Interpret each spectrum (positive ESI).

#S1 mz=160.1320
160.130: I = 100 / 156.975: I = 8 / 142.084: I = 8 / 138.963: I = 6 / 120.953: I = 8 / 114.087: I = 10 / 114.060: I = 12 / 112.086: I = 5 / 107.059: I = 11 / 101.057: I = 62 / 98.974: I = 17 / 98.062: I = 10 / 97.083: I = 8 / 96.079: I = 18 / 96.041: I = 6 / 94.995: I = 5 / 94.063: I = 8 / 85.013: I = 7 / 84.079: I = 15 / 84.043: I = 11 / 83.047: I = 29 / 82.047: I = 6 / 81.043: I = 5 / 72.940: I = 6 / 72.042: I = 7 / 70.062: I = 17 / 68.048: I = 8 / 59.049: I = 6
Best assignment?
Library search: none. Formula: undetermined. Losses from the precursor: C3H9N to 101.057. Low-mass fragments fit 84.079 C5H10N+, 59.049 C3H7O+. Often a marker: 84.079 (lysine or pipecolate immonium); isomers are possible. RT = 14 s

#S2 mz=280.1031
262.126: I = 35 / 262.088: I = 24 = C10H16NO7+ / 244.115: I = 20 / 244.079: I = 33 = C10H14NO6+ / 226.067: I = 40 = C10H12NO5+ / 216.121: I = 42 / 216.085: I = 49 = C9H14NO5+ / 198.074: I = 53 = C9H12NO4+ / 180.101: I = 23 / 180.064: I = 100 = C9H10NO3+ / 166.056: I = 22 / 162.052: I = 47 = C9H8NO2+ / 150.072: I = 21 / 134.058: I = 58 = C8H8NO+ / 132.064: I = 21 = C5H10NO3+ / 131.055: I = 78 / 130.084: I = 52 = C6H12NO2+ / 126.053: I = 31 = C6H8NO2+ / 122.059: I = 27 = C7H8NO+ / 114.053: I = 29 = C5H8NO2+ / 110.069: I = 21 / 98.058: I = 31 = C5H8NO+ / 97.026: I = 45 / 96.043: I = 30 = C5H6NO+ / 87.030: I = 24 / 85.025: I = 21 / 84.079: I = 83 / 84.043: I = 36 = C4H6NO+
Best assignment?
Ion C10H18NO8+, likely [M+H]+ of C10H17NO8; structure open. This scan alone may not settle the call. RT = 15 s

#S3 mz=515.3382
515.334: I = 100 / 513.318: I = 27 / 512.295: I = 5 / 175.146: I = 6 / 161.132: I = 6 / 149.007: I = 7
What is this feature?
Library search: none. Tentative formulas, best first: C31H47O6+ 0.38. Low-mass fragments fit 161.132 C12H17+. RT = 271 s

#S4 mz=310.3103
268.296: I = 100 = C18H38N+ / 200.202: I = 41 / 123.079: I = 58 = C8H11O+ / 116.104: I = 51 / 102.090: I = 46 = C5H12NO+ / 83.084: I = 70 = C6H11+
Best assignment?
Ion formula probably C20H40NO+. This scan alone may not settle the call. RT = 548 s

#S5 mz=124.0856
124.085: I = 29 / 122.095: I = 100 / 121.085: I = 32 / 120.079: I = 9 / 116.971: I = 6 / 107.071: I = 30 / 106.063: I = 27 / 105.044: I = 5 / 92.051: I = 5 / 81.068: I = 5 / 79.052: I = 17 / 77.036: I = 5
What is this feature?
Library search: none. Formula: undetermined. RT = 595 s

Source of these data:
Source: Mus musculus
Mass spectrometer: maXis
Preparation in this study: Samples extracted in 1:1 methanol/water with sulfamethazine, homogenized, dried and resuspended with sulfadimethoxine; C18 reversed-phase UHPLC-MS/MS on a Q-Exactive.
Study design: Tyrosine hydroxylase (TH)-expressing gut-associated neurons in mice were chemogenetically activated with an excitatory DREADD and C21, compared with control virus mice. Fecal samples were collected before and during treatment, and cecal contents at the end, for untargeted metabolomics.
Run details: genotype: TH-Cre; treatment: control virus (no DREADD) with C21; material: feces; time: day 5 of C21
